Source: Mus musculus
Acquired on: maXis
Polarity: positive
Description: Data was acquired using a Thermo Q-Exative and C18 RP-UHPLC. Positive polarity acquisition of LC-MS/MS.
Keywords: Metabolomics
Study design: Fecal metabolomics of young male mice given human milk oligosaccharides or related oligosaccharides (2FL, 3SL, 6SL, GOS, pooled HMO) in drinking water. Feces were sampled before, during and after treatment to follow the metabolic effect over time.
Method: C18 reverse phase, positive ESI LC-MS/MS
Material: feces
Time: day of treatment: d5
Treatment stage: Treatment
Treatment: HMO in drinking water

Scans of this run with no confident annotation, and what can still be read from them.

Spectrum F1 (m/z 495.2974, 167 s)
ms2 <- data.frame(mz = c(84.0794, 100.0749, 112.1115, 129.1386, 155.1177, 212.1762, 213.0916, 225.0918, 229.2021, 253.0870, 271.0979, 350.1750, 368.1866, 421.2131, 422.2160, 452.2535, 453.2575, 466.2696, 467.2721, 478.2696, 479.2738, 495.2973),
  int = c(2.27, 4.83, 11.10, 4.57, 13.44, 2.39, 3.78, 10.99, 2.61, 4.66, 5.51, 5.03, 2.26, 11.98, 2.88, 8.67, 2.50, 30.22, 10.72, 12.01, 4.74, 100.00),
  ion = c(NA, "C5H10NO+", "C7H14N+", "C7H17N2+", "C8H15N2O+", "C11H22N3O+", "C14H13O2+", "C15H13O2+", "C11H25N4O+", "C16H13O3+", NA, "C22H24NO3+ loss of C6H15N3O", "C22H26NO4+ loss of C6H13N3", "C25H29N2O4+ loss of C3H10N2", NA, "C26H34N3O4+ loss of C2H5N", NA, "C27H36N3O4+ loss of CH3N", NA, "C28H36N3O4+ loss of NH3", NA, "C28H39N4O4+ precursor"))
Call: Ion C28H39N4O4+, likely [M+H]+ of C28H38N4O4; structure open.
Structure candidates for C28H38N4O4 [M+H]+, most likely first: O=C1CC2NCCCNCCCCN(CCCN1)C(=O)CCc1ccc(O)c(c1)Oc1ccc2cc1 (in silico), p=0.17; something else, p=0.83

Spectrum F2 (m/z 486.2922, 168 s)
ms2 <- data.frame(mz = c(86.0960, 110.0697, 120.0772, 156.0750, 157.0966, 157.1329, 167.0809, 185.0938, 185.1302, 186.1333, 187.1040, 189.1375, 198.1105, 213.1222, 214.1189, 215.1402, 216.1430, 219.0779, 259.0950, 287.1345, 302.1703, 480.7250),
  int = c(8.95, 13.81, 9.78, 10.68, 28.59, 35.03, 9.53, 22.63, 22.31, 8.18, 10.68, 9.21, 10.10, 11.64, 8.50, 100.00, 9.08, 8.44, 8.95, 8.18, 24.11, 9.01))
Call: By mass alone: 86.0960 C5H12N+.

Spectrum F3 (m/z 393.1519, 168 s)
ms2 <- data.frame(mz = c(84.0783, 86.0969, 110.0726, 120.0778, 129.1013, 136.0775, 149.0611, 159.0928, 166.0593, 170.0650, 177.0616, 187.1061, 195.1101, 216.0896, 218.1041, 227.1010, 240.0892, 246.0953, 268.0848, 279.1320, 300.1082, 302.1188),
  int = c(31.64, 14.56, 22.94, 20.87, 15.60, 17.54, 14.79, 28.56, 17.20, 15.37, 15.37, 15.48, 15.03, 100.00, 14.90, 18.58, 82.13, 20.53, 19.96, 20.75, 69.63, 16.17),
  ion = c(NA, "C5H12N+", NA, NA, "C6H13N2O+", NA, NA, NA, NA, "C4H12NO6+", "C4H9N4O4+", NA, NA, "C12H12N2O2+•", "C10H12N5O+ loss of C6H9NO5", NA, NA, NA, NA, NA, "C14H14N5O3+ loss of C2H7NO3", NA))
Call: [M+H]+ of C16H20N6O6; best candidate, uncertain: COC(=O)NC(C(=O)OC)C(O)Cc1c(C)nc2n(C)c3nc[nH]c3c(=O)n12. This scan alone may not settle the call.
Structure candidates for C16H20N6O6 [M+H]+, most likely first: COC(=O)NC(C(=O)OC)C(O)Cc1c(C)nc2n(C)c3nc[nH]c3c(=O)n12, p=0.60; something else, p=0.40

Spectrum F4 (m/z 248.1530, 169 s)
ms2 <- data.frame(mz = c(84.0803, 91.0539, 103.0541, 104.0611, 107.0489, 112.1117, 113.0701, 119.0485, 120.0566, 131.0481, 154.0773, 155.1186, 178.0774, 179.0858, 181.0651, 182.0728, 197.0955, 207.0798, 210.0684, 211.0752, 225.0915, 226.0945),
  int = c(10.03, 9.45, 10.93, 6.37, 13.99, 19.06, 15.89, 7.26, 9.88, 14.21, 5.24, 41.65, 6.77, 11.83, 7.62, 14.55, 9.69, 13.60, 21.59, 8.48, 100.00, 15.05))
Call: By mass alone: 155.1186 C8H15N2O+, 112.1117 C7H14N+, 84.0803 C5H10N+.

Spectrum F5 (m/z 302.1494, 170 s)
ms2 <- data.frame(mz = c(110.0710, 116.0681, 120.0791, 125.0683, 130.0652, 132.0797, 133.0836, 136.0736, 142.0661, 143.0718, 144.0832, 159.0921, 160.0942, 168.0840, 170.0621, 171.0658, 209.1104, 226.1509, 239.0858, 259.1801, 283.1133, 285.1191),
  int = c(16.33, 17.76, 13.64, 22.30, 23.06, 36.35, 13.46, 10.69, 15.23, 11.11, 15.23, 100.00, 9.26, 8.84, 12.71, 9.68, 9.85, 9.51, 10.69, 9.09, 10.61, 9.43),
  ion = c("C5H8N3+ loss of C11H12O3", NA, NA, NA, "C9H8N+ loss of C7H12N2O3", "C9H10N+ loss of C7H10N2O3", NA, NA, "C10H8N+ loss of C6H12N2O3", "C10H9N+•", NA, "C10H11N2+ loss of C6H9NO3", NA, NA, NA, NA, NA, NA, NA, NA, NA, NA))
Call: [M+H]+ of C16H19N3O3; a weak lead is trp-pro, NC(Cc1c[nH]c2ccccc12)C(=O)N1CCCC1C(=O)O or something close to it. Class: Carboxylic acids and derivatives.
Structure candidates for C16H19N3O3 [M+H]+, most likely first: trp-pro, NC(Cc1c[nH]c2ccccc12)C(=O)N1CCCC1C(=O)O, p=0.44; prolyltryptophan, O=C(O)C(Cc1c[nH]c2ccccc12)NC(=O)C1CCCN1, p=0.06; something else, p=0.50

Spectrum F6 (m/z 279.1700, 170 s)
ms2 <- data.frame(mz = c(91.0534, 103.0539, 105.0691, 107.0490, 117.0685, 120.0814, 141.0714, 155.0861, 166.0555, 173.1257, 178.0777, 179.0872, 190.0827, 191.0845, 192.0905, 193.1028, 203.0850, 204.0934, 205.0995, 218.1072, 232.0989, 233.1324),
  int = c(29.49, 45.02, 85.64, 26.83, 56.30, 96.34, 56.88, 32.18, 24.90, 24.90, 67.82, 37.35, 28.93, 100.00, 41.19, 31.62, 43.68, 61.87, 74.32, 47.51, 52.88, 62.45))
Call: Ion formula C15H23N2O3+; adduct and structure open. This scan alone may not settle the call.

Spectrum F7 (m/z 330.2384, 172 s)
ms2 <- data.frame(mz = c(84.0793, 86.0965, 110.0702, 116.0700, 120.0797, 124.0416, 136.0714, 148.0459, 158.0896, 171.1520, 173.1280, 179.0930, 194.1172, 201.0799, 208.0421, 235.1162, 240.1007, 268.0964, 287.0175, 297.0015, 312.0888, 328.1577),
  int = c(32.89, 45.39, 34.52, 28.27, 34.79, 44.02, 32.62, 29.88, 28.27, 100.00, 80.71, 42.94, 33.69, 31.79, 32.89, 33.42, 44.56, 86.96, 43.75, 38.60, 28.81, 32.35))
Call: Ion formula C16H32N3O4+; adduct and structure open. This scan alone may not settle the call. Some main peaks are unassigned, so the spectrum may be mixed.

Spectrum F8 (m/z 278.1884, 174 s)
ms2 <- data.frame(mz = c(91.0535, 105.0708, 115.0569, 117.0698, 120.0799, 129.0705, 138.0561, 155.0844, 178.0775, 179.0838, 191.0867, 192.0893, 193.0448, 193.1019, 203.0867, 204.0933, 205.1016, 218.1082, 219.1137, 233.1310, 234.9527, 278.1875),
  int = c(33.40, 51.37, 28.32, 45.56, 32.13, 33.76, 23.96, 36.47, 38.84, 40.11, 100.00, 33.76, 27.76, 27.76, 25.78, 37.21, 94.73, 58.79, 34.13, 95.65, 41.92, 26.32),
  ion = c("C7H7+ loss of C13H17N", "C8H9+ loss of C12H15N", NA, "C9H9+ loss of C11H15N", "C8H10N+ loss of C12H14", "C10H9+ loss of C10H15N", NA, "C12H11+ loss of C8H13N", "C14H10+•", NA, "C15H11+ loss of C5H13N", NA, NA, "C15H13+ loss of C5H11N", NA, "C16H12+•", "C16H13+ loss of C4H11N", "C17H14+•", NA, "C18H17+ loss of C2H7N", NA, "C20H24N+ precursor"))
Call: Tentative composition C20H24N+. This scan alone may not settle the call.

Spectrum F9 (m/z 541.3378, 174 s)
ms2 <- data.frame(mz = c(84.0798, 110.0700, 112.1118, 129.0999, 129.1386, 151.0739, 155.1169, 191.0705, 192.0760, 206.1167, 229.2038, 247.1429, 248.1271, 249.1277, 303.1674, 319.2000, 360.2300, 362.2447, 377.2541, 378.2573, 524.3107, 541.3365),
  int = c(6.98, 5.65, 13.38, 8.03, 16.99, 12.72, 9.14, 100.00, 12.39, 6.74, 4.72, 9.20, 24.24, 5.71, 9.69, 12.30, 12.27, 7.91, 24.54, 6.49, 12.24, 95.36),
  ion = c("C5H10N+", NA, "C7H14N+", NA, "C7H17N2+", "C7H9N3O+•", "C8H15N2O+", "C11H11O3+", NA, "C12H16NO2+", NA, "C14H19N2O2+", "C14H18NO3+", NA, "C12H23N4O5+", "C18H27N2O3+", NA, "C20H32N3O3+ loss of C10H13NO2", "C20H33N4O3+ loss of C10H12O2", NA, "C30H42N3O5+ loss of NH3", "C30H45N4O5+ precursor"))
Call: Ion C30H45N4O5+, likely [M+H]+ of C30H44N4O5; structure open.

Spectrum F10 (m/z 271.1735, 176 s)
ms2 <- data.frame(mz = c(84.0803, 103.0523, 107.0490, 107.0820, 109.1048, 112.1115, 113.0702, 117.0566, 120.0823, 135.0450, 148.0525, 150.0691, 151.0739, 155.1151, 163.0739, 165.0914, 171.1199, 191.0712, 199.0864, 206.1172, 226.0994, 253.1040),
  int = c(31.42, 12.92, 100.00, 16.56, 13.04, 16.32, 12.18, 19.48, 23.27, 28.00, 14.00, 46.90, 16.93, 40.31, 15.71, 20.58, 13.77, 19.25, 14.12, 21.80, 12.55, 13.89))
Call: By mass alone: 112.1115 C7H14N+, 84.0803 C5H10N+. Possible markers: 84.0803 (lysine or pipecolate immonium).

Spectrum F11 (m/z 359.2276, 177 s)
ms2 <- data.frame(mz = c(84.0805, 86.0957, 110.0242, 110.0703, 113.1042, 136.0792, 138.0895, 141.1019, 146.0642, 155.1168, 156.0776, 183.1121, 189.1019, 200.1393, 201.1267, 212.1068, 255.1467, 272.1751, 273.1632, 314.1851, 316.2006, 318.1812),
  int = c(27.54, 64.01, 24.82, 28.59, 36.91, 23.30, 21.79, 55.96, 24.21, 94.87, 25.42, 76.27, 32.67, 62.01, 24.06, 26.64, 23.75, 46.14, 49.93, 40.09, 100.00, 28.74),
  ion = c("C5H10N+", "C5H12N+", "C5H4NO2+", "C5H8N3+", NA, NA, "C6H10N4+•", "C7H13N2O+", NA, "C8H15N2O+", NA, "C9H15N2O2+ loss of C7H16N2O3", "C11H13N2O+ loss of C5H18N2O4", "C9H18N3O2+ loss of C7H13NO3", "C14H17O+ loss of C2H14N4O4", "C14H14NO+ loss of C2H17N3O4", NA, NA, NA, "C15H26N2O5+•", NA, NA))
Call: Ion C16H31N4O5+, likely [M+H]+ of C16H30N4O5; structure open. This scan alone may not settle the call.
Structure candidates for C16H30N4O5 [M+H]+, most likely first: Asn-Leu-Leu, CC(C)CC(NC(=O)C(CC(C)C)NC(=O)C(N)CC(N)=O)C(=O)O, p=0.21; something else, p=0.79

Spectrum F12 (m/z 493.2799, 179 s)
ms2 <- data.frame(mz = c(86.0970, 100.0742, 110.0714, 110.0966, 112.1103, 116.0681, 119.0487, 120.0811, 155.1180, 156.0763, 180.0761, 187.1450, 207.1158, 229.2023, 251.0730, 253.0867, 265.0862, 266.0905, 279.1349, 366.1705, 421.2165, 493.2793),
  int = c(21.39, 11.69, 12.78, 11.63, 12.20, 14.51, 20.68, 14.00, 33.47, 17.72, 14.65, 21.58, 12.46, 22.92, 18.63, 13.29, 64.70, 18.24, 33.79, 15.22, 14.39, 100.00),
  ion = c("C5H12N+", NA, "C5H8N3+", "C7H12N+", NA, NA, "C8H7O+", "C8H10N+", "C8H15N2O+", "C6H10N3O2+", "C8H10N3O2+", "C9H19N2O2+", "C16H15+", "C11H25N4O+", NA, "C16H13O3+", "C17H13O3+", NA, "C14H19N2O4+", "C22H24NO4+ loss of C6H13N3", "C28H27N3O+•", "C28H37N4O4+ precursor"))
Call: Ion C28H37N4O4+, likely [M+H]+ of C28H36N4O4; structure open. This scan alone may not settle the call.
Structure candidates for C28H36N4O4 [M+H]+, most likely first: O=C1C2c3cc(ccc3OC2c2ccc(O)cc2)C2CC(O)=NCCCN1CCCCNCCCN2, p=0.22; O=C1CC2NCCCNCCCCN(CCCN1)C(=O)C=Cc1ccc(O)c(c1)Oc1ccc2cc1, p=0.12; O=C1CC2NCCCNCCCCN(CCCN1)C(=O)C1c3c(cccc32)OC1c1ccc(O)cc1, p=0.12; something else, p=0.54

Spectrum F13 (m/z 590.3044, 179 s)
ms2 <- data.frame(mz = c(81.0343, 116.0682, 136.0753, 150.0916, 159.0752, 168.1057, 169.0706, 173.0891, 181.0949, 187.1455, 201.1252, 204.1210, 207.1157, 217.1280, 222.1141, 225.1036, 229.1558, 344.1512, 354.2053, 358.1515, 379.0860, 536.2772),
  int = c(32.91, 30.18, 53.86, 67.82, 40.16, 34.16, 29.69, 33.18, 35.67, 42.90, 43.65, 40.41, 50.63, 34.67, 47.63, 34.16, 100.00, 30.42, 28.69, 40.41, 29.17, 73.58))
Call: By mass alone: 150.0916 C9H12NO+, 81.0343 C5H5O+.

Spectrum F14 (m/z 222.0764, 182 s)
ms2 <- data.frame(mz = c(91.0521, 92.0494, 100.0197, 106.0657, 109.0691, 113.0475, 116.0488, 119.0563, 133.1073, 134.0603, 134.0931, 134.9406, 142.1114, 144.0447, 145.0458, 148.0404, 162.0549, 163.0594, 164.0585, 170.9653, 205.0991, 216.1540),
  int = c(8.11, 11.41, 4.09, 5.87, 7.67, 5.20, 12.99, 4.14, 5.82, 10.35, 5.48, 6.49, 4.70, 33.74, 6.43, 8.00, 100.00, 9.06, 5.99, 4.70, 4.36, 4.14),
  ion = c(NA, "C6H6N+ loss of C5H6O4", NA, "C7H8N+ loss of C4H4O4", NA, NA, "C8H6N+ loss of C3H6O4", NA, NA, "C8H8NO+ loss of C3H4O3", NA, NA, NA, "C9H6NO+ loss of C2H6O3", NA, NA, "C9H8NO2+ loss of C2H4O2", NA, NA, NA, NA, NA))
Call: Ion C11H12NO4+, likely [M+H]+ of C11H11NO4; structure open.
Structure candidates for C11H11NO4 [M+H]+, most likely first: Methyl 5-hydroxyoxindole-3-acetate, COC(=O)CC1C(=O)Nc2ccc(O)cc21, p=0.07; methyl 2-methyl-5,6-dioxo-1,3-dihydroindole-2-carboxylate, COC(=O)C1(C)CC2=CC(=O)C(=O)C=C2N1, p=0.04; C=NC1=CC2(C=C1)OC(=O)CC2OC(C)=O (in silico), p=0.03; something else, p=0.86

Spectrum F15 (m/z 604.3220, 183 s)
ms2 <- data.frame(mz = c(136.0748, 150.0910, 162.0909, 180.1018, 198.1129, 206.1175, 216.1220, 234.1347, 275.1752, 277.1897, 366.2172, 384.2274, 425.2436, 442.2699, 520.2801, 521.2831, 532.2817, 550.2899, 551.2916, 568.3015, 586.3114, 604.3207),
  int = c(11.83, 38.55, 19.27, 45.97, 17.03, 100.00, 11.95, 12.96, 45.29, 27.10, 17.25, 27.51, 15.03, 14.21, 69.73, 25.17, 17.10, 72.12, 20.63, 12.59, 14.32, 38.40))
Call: Formula candidates: C31H46N3O9+ 0.20. Neutral losses: H2O to 586.3114, 2 H2O to 568.3015, 3 H2O to 550.2899, C6H10O5 to 442.2699.

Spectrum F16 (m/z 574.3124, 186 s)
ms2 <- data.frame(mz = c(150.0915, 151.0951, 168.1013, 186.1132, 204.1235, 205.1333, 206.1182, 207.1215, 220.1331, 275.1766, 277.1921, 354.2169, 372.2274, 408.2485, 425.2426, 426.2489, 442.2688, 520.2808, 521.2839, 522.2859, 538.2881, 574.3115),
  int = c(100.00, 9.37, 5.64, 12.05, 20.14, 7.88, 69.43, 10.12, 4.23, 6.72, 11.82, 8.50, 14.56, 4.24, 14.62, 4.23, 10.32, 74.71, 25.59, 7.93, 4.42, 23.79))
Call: Formula candidates: C30H44N3O8+ 0.20. Neutral losses: 3 H2O to 520.2808, C5H8O4 to 442.2688.

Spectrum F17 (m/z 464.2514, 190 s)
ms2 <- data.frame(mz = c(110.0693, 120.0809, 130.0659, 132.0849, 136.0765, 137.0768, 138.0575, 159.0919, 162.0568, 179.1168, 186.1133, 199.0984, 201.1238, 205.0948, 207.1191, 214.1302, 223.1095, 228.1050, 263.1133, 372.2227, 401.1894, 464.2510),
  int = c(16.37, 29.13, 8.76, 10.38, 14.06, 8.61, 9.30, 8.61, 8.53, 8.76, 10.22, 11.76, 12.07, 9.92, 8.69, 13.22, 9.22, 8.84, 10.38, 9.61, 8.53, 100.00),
  ion = c("C3H9N3Na+", "C8H10N+", "C9H8N+", NA, "C8H10NO+", NA, NA, "C10H11N2+", NA, "C10H15N2O+", "C9H16NO3+", "C13H13NO+•", NA, "C9H14N2NaO2+", NA, "C11H17N3Na+", "C14H16NaO+", NA, NA, NA, NA, "C25H35N3NaO4+ precursor"))
Call: Tentative composition C25H35N3NaO4+. This ion alone may not settle the call.

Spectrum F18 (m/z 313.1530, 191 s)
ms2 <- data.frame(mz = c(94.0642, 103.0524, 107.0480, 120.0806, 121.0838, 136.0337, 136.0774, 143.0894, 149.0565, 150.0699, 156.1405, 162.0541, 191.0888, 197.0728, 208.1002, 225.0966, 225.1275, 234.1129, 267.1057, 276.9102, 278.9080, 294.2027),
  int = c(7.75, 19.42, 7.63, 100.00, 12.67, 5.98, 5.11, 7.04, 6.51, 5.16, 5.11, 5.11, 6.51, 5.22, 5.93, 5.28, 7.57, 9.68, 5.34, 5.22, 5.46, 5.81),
  ion = c("C6H8N+", NA, "C7H7O+", "C8H10N+ loss of C10H11NO3", NA, NA, NA, NA, NA, NA, NA, "C9H8NO2+ loss of C9H13NO", NA, NA, NA, NA, "C16H17O+ loss of C2H4N2O2", "C13H16NO3+ loss of C5H5N", NA, NA, NA, NA))
Call: Tentative composition C18H21N2O3+. Class: Carboxylic acids and derivatives.
Structure candidates for C18H20N2O3 [M+H]+, most likely first: Phe-Phe, NC(Cc1ccccc1)C(=O)NC(Cc1ccccc1)C(=O)O, p=0.36; something else, p=0.64

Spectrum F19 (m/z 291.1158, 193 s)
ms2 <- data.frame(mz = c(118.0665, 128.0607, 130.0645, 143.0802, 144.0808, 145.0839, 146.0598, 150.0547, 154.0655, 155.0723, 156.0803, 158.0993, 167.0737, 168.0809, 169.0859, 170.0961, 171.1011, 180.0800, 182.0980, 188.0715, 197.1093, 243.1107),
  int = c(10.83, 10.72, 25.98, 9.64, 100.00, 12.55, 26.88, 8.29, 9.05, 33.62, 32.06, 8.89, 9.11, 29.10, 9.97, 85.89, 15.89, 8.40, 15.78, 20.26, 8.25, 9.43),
  ion = c(NA, NA, "C9H8N+ loss of C6H11NO2S", NA, "C10H10N+ loss of C5H9NO2S", NA, "C9H8NO+ loss of C6H11NOS", "C8H8NO2+ loss of C7H11NS", "C11H8N+ loss of C4H11NO2S", "C11H9N+•", "C11H10N+ loss of C4H9NO2S", NA, NA, "C12H10N+ loss of C3H9NO2S", NA, "C12H12N+ loss of C3H7NO2S", NA, "C13H10N+ loss of C2H9NO2S", NA, "C11H10NO2+ loss of C4H9NS", NA, NA))
Call: Ion C15H19N2O2S+, likely [M+H]+ of C15H18N2O2S; structure open.
Structure candidates for C15H18N2O2S [M+H]+, most likely first: CSCCC1NC(C(=O)O)Cc2c1[nH]c1ccccc21 (in silico), p=0.18; something else, p=0.82

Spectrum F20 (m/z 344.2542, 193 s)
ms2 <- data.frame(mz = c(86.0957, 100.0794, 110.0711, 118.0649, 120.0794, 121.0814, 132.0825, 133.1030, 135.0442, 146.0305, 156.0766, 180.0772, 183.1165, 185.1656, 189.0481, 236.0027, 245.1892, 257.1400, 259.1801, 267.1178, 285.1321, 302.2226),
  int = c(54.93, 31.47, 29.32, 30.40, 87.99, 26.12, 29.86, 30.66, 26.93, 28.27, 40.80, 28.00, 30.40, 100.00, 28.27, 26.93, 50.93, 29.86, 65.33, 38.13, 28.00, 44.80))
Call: Ion formula C17H34N3O4+; adduct and structure open. This scan alone may not settle the call.

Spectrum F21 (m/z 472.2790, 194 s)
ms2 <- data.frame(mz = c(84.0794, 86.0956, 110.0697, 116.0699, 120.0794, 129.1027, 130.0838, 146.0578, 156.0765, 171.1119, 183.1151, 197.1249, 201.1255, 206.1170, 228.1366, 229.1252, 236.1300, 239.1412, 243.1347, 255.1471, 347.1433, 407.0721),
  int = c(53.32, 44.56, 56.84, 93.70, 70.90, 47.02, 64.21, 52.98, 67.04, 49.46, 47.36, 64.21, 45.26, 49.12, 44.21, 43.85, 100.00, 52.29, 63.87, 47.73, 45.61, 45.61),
  ion = c(NA, "C5H12N+", NA, "C5H10NO2+", NA, "C6H13N2O+", NA, NA, "C6H10N3O2+", "C8H15N2O2+", NA, NA, "C12H15N3+•", "C12H16NO2+", "C15H18NO+", NA, "C16H16N2+•", NA, "C11H19N2O4+", "C13H21NO4+•", NA, NA))
Call: Ion C26H38N3O5+, likely [M+H]+ of C26H37N3O5; structure open. This scan alone may not settle the call.
Structure candidates for C26H37N3O5 [M+H]+, most likely first: COc1cc(CCC(=O)NCCCCNCCCNC(=O)CCc2ccc(O)cc2)ccc1O (in silico), p=0.14; something else, p=0.86

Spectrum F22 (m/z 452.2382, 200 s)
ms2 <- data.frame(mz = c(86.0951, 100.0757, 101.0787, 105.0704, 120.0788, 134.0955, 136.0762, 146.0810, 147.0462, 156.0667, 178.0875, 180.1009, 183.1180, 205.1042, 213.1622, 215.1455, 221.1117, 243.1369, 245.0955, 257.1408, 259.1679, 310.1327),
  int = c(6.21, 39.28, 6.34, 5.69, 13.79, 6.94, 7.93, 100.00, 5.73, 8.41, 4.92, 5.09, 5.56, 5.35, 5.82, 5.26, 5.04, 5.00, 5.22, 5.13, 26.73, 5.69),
  ion = c(NA, "C5H10NO+", NA, "C8H9+", NA, "C9H12N+", "C8H10NO+", "C6H12NO3+", NA, NA, NA, "C10H14NO2+", NA, NA, "C16H21+", NA, "C8H17N2O5+", "C16H19O2+", "C18H13O+", NA, "C17H23O2+ loss of C5H11N3O5", NA))
Call: Tentative composition C22H34N3O7+. This scan alone may not settle the call.
Structure candidates for C22H33N3O7 [M+H]+, most likely first: CCC(C)C(NC(=O)C(NC(=O)C(C)O)C(C)O)C(=O)NC(Cc1ccccc1)C(=O)O (in silico), p=0.08; CCC(C)C(NC(=O)C(Cc1ccccc1)NC(=O)C(NC(=O)C(C)O)C(C)O)C(=O)O (in silico), p=0.04; something else, p=0.88
